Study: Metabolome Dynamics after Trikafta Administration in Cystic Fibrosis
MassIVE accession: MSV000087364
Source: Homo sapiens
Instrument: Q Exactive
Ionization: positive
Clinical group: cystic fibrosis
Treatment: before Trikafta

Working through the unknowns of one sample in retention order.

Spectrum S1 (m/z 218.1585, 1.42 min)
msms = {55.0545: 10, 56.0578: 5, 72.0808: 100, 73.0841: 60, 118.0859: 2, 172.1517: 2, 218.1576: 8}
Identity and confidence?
Fragments with one fitting formula: 72.0808 C4H10N+, 55.0545 C4H7+. No confident formula. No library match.

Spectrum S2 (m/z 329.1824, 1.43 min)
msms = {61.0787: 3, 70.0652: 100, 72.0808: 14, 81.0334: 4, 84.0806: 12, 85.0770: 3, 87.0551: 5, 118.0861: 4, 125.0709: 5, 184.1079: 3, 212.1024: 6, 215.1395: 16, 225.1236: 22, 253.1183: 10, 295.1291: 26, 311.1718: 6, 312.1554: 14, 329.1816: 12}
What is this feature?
[M+H]+ of C14H24N4O5; probably Asn-Pro-Val, CC(C)C(NC(=O)C1CCCN1C(=O)C(N)CC(N)=O)C(=O)O or a near isomer. Estimated probability 0.71.
Fragment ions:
- 70.0652 = C4H8N+
- 72.0808 = C4H10N+
- 84.0806 = C5H10N+
- 87.0551 = C3H7N2O+
- 118.0861 = C5H12NO2+
- 125.0709 = C6H9N2O+
- 212.1024 = C9H14N3O3+
- 215.1395 = C10H19N2O3+
- 225.1236 = C11H17N2O3+
- 253.1183 = C12H17N2O4+ loss of C2H8N2O
- 311.1718 = C14H23N4O4+ loss of H2O
- 312.1554 = C14H22N3O5+ loss of NH3
- 329.1816 = precursor
Structure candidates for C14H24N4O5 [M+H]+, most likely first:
- 0.71 Asn-Pro-Val, CC(C)C(NC(=O)C1CCCN1C(=O)C(N)CC(N)=O)C(=O)O
- 0.29 something else

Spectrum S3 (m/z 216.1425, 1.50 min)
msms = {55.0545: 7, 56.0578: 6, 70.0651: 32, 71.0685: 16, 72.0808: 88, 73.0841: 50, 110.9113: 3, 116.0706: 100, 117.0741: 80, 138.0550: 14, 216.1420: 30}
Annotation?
[M+H]+ of C10H18N2O3; probably Valylproline, CC(C)C(N)C(=O)N1CCCC1C(=O)O or a near isomer. Class: Carboxylic acids and derivatives. The selected precursor is its M+1 isotope peak. Estimated probability 0.71.

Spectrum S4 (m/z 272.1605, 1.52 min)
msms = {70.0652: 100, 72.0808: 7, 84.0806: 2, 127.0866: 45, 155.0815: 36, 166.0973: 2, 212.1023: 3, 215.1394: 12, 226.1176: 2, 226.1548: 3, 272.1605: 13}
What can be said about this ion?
Tentatively Gly-Pro-Val, CC(C)C(NC(=O)C1CCCN1C(=O)CN)C(=O)O or a related isomer (C12H21N3O4, [M+H]+). Estimated probability 0.67.
Fragment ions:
- 70.0652 = C4H8N+
- 72.0808 = C4H10N+
- 127.0866 = C6H11N2O+
- 155.0815 = C7H11N2O2+
- 215.1394 = C10H19N2O3+ loss of C2H3NO
- 272.1605 = precursor
Structure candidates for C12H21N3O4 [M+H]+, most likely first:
- 0.67 Gly-Pro-Val, CC(C)C(NC(=O)C1CCCN1C(=O)CN)C(=O)O
- 0.33 something else

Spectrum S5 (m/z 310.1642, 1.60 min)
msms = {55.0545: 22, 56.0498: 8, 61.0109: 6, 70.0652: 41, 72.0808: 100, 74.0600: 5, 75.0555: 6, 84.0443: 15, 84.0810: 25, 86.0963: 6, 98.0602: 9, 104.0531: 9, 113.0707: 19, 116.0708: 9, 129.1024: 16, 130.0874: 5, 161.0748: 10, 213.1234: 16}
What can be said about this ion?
Fragments with one fitting formula: 129.1024 C6H13N2O+, 116.0708 C5H10NO2+, 113.0707 C5H9N2O+, 98.0602 C5H8NO+, 86.0963 C5H12N+, 84.0810 C5H10N+, 84.0443 C4H6NO+, 75.0555 C2H7N2O+, 74.0600 C3H8NO+, 72.0808 C4H10N+, 70.0652 C4H8N+, 56.0498 C3H6N+, 55.0545 C4H7+. No confident formula. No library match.

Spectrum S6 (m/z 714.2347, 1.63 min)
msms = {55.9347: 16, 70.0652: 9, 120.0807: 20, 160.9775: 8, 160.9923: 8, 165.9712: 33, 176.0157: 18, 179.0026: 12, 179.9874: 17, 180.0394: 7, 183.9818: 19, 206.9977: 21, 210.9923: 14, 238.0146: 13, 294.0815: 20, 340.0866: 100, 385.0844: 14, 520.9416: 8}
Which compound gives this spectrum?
Fragments with one fitting formula: 120.0807 C8H10N+, 70.0652 C4H8N+. No confident formula. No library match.

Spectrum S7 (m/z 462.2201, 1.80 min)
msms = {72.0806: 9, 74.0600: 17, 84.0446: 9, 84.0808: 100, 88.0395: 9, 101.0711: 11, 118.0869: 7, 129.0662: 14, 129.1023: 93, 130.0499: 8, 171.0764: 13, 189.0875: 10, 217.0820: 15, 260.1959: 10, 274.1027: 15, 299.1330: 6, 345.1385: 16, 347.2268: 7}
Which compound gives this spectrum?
Fragments with one fitting formula: 171.0764 C7H11N2O3+, 130.0499 C5H8NO3+, 129.1023 C6H13N2O+, 129.0662 C5H9N2O2+, 101.0711 C4H9N2O+, 88.0395 C3H6NO2+, 84.0808 C5H10N+, 84.0446 C4H6NO+, 74.0600 C3H8NO+, 72.0806 C4H10N+. Ranked ion formulas (unconfirmed): C18H32N5O9+ (85% of fragment height). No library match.

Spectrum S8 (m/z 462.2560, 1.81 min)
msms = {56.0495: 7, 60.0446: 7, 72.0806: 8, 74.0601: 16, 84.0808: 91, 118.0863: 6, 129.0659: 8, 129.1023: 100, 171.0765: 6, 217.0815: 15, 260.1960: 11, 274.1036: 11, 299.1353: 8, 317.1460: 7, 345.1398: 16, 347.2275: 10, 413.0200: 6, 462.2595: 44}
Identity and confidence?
C19H36N5O8+; most likely C19H35N5O8 as [M+H]+. No structure assigned. Class: Polypeptides. A better scan would help confirm this. Estimated probability 0.91.
Fragment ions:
- 56.0495 = C3H6N+
- 60.0446 = C2H6NO+
- 72.0806 = C4H10N+
- 74.0601 = C3H8NO+
- 84.0808 = C5H10N+
- 118.0863 = C5H12NO2+
- 129.0659 = C5H9N2O2+
- 129.1023 = C6H13N2O+
- 171.0765 = C7H11N2O3+
- 217.0815 = C8H13N2O5+
- 260.1960 = C12H26N3O3+
- 274.1036 = C10H16N3O6+
- 299.1353 = C12H19N4O5+
- 317.1460 = C12H21N4O6+
- 345.1398 = C13H21N4O7+
- 347.2275 = C15H31N4O5+
- 462.2595 = precursor
Structure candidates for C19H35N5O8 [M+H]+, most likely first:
- 0.12 CC(C)CC(NC(=O)C(CCCCN)NC(=O)C(CO)NC(=O)C(N)CC(=O)O)C(=O)O (in silico)
- 0.06 CCC(C)C(NC(=O)C(CCCCN)NC(=O)C(CO)NC(=O)C(N)CC(=O)O)C(=O)O (in silico)
- 0.82 something else

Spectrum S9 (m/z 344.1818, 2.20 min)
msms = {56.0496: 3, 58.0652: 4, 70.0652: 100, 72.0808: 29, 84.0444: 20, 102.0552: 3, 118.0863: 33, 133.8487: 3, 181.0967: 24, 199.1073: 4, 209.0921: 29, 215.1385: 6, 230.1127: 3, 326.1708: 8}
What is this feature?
Tentatively Glu-Val-Pro, CC(C)C(NC(=O)C(N)CCC(=O)O)C(=O)N1CCCC1C(=O)O or a related isomer (C15H25N3O6, [M+H]+). Estimated probability 0.50.
Fragment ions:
- 58.0652 = C3H8N+
- 70.0652 = C4H8N+
- 72.0808 = C4H10N+
- 84.0444 = C4H6NO+
- 118.0863 = C5H12NO2+
- 181.0967 = C9H13N2O2+
- 209.0921 = C10H13N2O3+
- 215.1385 = C10H19N2O3+
- 326.1708 = C15H24N3O5+ loss of H2O
Structure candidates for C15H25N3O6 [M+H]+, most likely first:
- 0.25 Glu-Pro-Val, CC(C)C(NC(=O)C1CCCN1C(=O)C(N)CCC(=O)O)C(=O)O
- 0.12 Glu-Val-Pro, CC(C)C(NC(=O)C(N)CCC(=O)O)C(=O)N1CCCC1C(=O)O
- 0.63 something else

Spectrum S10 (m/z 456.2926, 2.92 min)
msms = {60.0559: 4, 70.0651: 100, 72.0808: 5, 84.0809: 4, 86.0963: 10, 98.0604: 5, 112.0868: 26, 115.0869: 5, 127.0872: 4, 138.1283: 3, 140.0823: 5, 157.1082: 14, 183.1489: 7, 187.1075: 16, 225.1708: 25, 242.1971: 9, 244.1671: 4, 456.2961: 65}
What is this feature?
Fragments with one fitting formula: 157.1082 C6H13N4O+, 115.0869 C5H11N2O+, 112.0868 C5H10N3+, 86.0963 C5H12N+, 70.0651 C4H8N+. No confident formula. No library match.

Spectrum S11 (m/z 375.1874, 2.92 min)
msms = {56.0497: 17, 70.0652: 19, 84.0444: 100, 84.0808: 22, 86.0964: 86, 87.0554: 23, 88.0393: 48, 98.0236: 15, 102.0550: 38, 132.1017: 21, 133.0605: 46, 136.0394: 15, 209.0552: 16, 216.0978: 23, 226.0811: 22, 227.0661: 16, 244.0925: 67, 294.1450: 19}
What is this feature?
Tentatively Asn-Glu-Ile, CCC(C)C(NC(=O)C(CCC(=O)O)NC(=O)C(N)CC(N)=O)C(=O)O or a related isomer (C15H26N4O7, [M+H]+). Estimated probability 0.52.
Fragment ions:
- 56.0497 = C3H6N+
- 70.0652 = C4H8N+
- 84.0444 = C4H6NO+
- 84.0808 = C5H10N+
- 86.0964 = C5H12N+
- 87.0554 = C3H7N2O+
- 88.0393 = C3H6NO2+
- 98.0236 = C4H4NO2+
- 102.0550 = C4H8NO2+
- 132.1017 = C6H14NO2+
- 133.0605 = C4H9N2O3+
- 136.0394 = C7H6NO2+
- 216.0978 = C8H14N3O4+
- 227.0661 = C9H11N2O5+
- 244.0925 = C9H14N3O5+
- 294.1450 = C14H20N3O4+ loss of CH7NO3
Structure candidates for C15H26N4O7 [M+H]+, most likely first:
- 0.34 Asn-Glu-Ile, CCC(C)C(NC(=O)C(CCC(=O)O)NC(=O)C(N)CC(N)=O)C(=O)O
- 0.03 Asn-Glu-Leu, CC(C)CC(NC(=O)C(CCC(=O)O)NC(=O)C(N)CC(N)=O)C(=O)O
- 0.63 something else

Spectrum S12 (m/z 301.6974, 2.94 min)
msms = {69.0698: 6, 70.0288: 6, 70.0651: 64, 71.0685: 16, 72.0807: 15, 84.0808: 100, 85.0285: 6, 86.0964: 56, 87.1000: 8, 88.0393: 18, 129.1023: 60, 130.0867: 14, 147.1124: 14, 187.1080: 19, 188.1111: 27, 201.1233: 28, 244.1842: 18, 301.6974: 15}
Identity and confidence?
Fragments with one fitting formula: 88.0393 C3H6NO2+, 86.0964 C5H12N+, 85.0285 C4H5O2+, 84.0808 C5H10N+, 72.0807 C4H10N+, 70.0651 C4H8N+, 70.0288 C3H4NO+, 69.0698 C5H9+. No confident formula. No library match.

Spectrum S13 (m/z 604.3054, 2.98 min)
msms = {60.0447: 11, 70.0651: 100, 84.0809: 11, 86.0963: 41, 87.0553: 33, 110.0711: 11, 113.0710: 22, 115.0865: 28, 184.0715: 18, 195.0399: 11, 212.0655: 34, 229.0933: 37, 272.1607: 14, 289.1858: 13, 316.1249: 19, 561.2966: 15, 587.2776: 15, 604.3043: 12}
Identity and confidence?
Mass differences fit NH3 to 587.2776. Fragments with one fitting formula: 115.0865 C5H11N2O+, 113.0710 C5H9N2O+, 110.0711 C5H8N3+, 87.0553 C3H7N2O+, 86.0963 C5H12N+, 84.0809 C5H10N+, 70.0651 C4H8N+, 60.0447 C2H6NO+. No confident formula. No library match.

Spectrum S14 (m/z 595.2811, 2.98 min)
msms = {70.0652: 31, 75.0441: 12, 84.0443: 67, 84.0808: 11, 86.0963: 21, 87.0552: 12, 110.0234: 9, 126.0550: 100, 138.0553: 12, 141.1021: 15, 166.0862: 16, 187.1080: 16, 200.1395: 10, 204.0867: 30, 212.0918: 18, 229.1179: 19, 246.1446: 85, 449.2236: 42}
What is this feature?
C24H43N4O13+; most likely C24H42N4O13 as [M+H]+. No structure assigned. Estimated probability 0.84.
Fragment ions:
- 70.0652 = C4H8N+
- 75.0441 = C3H7O2+
- 84.0443 = C4H6NO+
- 84.0808 = C5H10N+
- 86.0963 = C5H12N+
- 87.0552 = C3H7N2O+
- 110.0234 = C5H4NO2+
- 126.0550 = C6H8NO2+
- 138.0553 = C7H8NO2+
- 141.1021 = C7H13N2O+
- 166.0862 = C9H12NO2+
- 187.1080 = C8H15N2O3+
- 200.1395 = C9H18N3O2+
- 204.0867 = C8H14NO5+
- 212.0918 = C10H14NO4+
- 229.1179 = C10H17N2O4+
- 246.1446 = C10H20N3O4+
- 449.2236 = C18H33N4O9+

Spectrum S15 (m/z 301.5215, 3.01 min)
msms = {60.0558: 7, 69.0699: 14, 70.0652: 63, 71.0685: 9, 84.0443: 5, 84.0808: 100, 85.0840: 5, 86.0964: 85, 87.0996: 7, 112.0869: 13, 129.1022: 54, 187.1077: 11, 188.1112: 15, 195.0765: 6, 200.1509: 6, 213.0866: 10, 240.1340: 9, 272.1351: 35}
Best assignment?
Fragments with one fitting formula: 86.0964 C5H12N+, 84.0808 C5H10N+, 84.0443 C4H6NO+, 70.0652 C4H8N+, 69.0699 C5H9+. No confident formula. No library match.

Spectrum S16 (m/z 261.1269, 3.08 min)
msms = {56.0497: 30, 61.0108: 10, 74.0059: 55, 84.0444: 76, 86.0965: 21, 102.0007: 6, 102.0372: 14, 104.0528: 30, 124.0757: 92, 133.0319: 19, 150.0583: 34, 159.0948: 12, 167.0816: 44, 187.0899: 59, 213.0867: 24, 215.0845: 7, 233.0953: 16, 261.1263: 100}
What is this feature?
Tentative composition C11H21N2O3S+. A better scan would help confirm this. Estimated probability 0.69.
Fragment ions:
- 56.0497 = C3H6N+
- 61.0108 = C2H5S+
- 74.0059 = C2H4NS+
- 84.0444 = C4H6NO+
- 86.0965 = C5H12N+
- 102.0007 = C3H4NOS+
- 102.0372 = C4H8NS+
- 104.0528 = C4H10NS+
- 124.0757 = C7H10NO+
- 133.0319 = C5H9O2S+
- 150.0583 = C5H12NO2S+
- 159.0948 = C7H15N2S+
- 167.0816 = C8H11N2O2+ loss of C3H10OS
- 187.0899 = C8H15N2OS+ loss of C3H6O2
- 215.0845 = C9H15N2O2S+ loss of C2H6O
- 233.0953 = C9H17N2O3S+ loss of C2H4
- 261.1263 = precursor

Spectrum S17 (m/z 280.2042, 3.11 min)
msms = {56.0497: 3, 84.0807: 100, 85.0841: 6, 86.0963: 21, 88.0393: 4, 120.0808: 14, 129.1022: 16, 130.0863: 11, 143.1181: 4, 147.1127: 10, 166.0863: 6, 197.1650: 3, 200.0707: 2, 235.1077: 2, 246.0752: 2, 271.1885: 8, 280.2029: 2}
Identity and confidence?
Fragments with one fitting formula: 147.1127 C6H15N2O2+, 120.0808 C8H10N+, 86.0963 C5H12N+, 84.0807 C5H10N+. No confident formula. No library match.

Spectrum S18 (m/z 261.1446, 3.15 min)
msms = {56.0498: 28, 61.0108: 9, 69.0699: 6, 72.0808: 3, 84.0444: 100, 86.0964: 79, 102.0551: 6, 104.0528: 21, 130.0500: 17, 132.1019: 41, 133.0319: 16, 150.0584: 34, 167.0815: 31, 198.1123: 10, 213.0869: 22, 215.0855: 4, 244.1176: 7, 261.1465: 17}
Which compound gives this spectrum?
Tentatively gamma-Glutamylleucine, CC(C)CC(NC(=O)CCC(N)C(=O)O)C(=O)O or a related isomer (C11H20N2O5, [M+H]+). Estimated probability 0.59.
Fragment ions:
- 56.0498 = C3H6N+
- 69.0699 = C5H9+
- 84.0444 = C4H6NO+
- 86.0964 = C5H12N+
- 102.0551 = C4H8NO2+
- 130.0500 = C5H8NO3+
- 132.1019 = C6H14NO2+
- 167.0815 = C8H11N2O2+ loss of C3H10O3
- 198.1123 = C10H16NO3+ loss of CH5NO2
- 213.0869 = C9H13N2O4+ loss of C2H8O
- 244.1176 = C11H18NO5+ loss of NH3
- 261.1465 = precursor
Structure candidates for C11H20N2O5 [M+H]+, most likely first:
- 0.59 gamma-Glutamylleucine, CC(C)CC(NC(=O)CCC(N)C(=O)O)C(=O)O
- 0.09 gamma-Glu-Ile, CCC(C)C(NC(=O)CCC(N)C(=O)O)C(=O)O
- 0.32 something else

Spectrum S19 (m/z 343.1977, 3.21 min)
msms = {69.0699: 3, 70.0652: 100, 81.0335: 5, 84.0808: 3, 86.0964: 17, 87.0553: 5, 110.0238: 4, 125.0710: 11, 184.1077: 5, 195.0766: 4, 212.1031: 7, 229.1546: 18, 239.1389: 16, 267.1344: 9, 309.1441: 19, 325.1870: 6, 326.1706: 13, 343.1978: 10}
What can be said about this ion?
Tentatively Asn-Pro-Ile, CCC(C)C(NC(=O)C1CCCN1C(=O)C(N)CC(N)=O)C(=O)O or a related isomer (C15H26N4O5, [M+H]+). Estimated probability 0.52.
Fragment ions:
- 70.0652 = C4H8N+
- 81.0335 = C5H5O+
- 86.0964 = C5H12N+
- 87.0553 = C3H7N2O+
- 125.0710 = C6H9N2O+
- 184.1077 = C8H14N3O2+
- 212.1031 = C9H14N3O3+
- 229.1546 = C11H21N2O3+
- 239.1389 = C12H19N2O3+
- 267.1344 = C13H19N2O4+ loss of C2H8N2O
- 325.1870 = C15H25N4O4+ loss of H2O
- 326.1706 = C15H24N3O5+ loss of NH3
- 343.1978 = precursor
Structure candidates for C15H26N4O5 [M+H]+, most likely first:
- 0.14 Asn-Pro-Ile, CCC(C)C(NC(=O)C1CCCN1C(=O)C(N)CC(N)=O)C(=O)O
- 0.08 Asn-Pro-Leu, CC(C)CC(NC(=O)C1CCCN1C(=O)C(N)CC(N)=O)C(=O)O
- 0.78 something else

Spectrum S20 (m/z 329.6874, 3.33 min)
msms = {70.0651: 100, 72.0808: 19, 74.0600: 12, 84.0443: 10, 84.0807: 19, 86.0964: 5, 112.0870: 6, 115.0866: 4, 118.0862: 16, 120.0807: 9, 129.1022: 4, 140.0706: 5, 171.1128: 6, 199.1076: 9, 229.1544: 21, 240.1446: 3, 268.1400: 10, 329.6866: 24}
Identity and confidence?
Fragments with one fitting formula: 120.0807 C8H10N+, 118.0862 C5H12NO2+, 112.0870 C5H10N3+, 84.0807 C5H10N+, 84.0443 C4H6NO+, 74.0600 C3H8NO+, 72.0808 C4H10N+, 70.0651 C4H8N+. No confident formula. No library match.

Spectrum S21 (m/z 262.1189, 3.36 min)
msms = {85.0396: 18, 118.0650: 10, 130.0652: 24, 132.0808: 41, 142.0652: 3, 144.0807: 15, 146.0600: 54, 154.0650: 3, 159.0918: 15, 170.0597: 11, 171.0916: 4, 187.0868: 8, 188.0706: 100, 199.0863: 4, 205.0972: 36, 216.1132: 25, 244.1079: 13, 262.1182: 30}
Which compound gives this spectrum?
Tentatively Glycyl-tryptophan, NCC(=O)NC(Cc1c[nH]c2ccccc12)C(=O)O or a related isomer (C13H15N3O3, [M+H]+). Class: Carboxylic acids and derivatives. Estimated probability 0.68.
Fragment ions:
- 85.0396 = C3H5N2O+
- 118.0650 = C8H8N+
- 130.0652 = C9H8N+
- 132.0808 = C9H10N+
- 144.0807 = C10H10N+
- 146.0600 = C9H8NO+
- 159.0918 = C10H11N2+
- 170.0597 = C11H8NO+ loss of C2H8N2O2
- 187.0868 = C11H11N2O+ loss of C2H5NO2
- 188.0706 = C11H10NO2+ loss of C2H6N2O
- 205.0972 = C11H13N2O2+ loss of C2H3NO
- 216.1132 = C12H14N3O+ loss of CH2O2
- 244.1079 = C13H14N3O2+ loss of H2O
- 262.1182 = precursor
Structure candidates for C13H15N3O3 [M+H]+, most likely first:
- 0.68 Glycyl-tryptophan, NCC(=O)NC(Cc1c[nH]c2ccccc12)C(=O)O
- 0.32 something else

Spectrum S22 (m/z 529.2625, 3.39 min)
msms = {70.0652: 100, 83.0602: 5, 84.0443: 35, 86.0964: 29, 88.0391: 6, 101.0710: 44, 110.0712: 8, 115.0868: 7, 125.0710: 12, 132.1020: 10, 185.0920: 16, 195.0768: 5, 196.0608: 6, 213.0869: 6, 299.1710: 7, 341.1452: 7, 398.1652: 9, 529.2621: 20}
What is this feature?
Fragments with one fitting formula: 132.1020 C6H14NO2+, 125.0710 C6H9N2O+, 115.0868 C5H11N2O+, 110.0712 C5H8N3+, 101.0710 C4H9N2O+, 88.0391 C3H6NO2+, 86.0964 C5H12N+, 84.0443 C4H6NO+, 83.0602 C4H7N2+, 70.0652 C4H8N+. Ranked ion formulas (unconfirmed): C22H37N6O9+ (96% of fragment height). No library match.

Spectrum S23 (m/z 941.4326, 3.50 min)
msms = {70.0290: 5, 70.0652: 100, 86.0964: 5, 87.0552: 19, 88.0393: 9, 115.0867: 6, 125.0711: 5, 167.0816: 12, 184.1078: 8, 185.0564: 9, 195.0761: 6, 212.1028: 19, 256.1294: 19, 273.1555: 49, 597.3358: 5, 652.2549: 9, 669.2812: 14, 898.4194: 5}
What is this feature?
Fragments with one fitting formula: 167.0816 C8H11N2O2+, 125.0711 C6H9N2O+, 115.0867 C5H11N2O+, 88.0393 C3H6NO2+, 87.0552 C3H7N2O+, 70.0652 C4H8N+. No confident formula. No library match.

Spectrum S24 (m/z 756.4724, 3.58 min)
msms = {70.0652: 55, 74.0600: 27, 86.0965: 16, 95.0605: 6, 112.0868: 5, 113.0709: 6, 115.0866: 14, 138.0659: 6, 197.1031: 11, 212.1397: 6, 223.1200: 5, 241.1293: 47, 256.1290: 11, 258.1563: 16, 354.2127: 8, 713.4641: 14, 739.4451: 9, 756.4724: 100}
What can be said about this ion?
Mass differences fit NH3 to 739.4451, HNCO to 713.4641. Fragments with one fitting formula: 138.0659 C6H8N3O+, 115.0866 C5H11N2O+, 113.0709 C5H9N2O+, 112.0868 C5H10N3+, 95.0605 C5H7N2+, 86.0965 C5H12N+, 74.0600 C3H8NO+, 70.0652 C4H8N+. No confident formula. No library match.

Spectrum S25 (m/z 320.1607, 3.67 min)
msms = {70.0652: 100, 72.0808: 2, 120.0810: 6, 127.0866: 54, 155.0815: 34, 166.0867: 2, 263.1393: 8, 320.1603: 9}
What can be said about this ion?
[M+H]+ of C16H21N3O4; probably Gly-Pro-Phe, NCC(=O)N1CCCC1C(=O)NC(Cc1ccccc1)C(=O)O or a near isomer. Estimated probability 0.78.
Fragment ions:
- 70.0652 = C4H8N+
- 120.0810 = C8H10N+
- 127.0866 = C6H11N2O+
- 155.0815 = C7H11N2O2+
- 263.1393 = C14H19N2O3+ loss of C2H3NO
- 320.1603 = precursor
Structure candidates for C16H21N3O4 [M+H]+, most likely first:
- 0.78 Gly-Pro-Phe, NCC(=O)N1CCCC1C(=O)NC(Cc1ccccc1)C(=O)O
- 0.22 something else
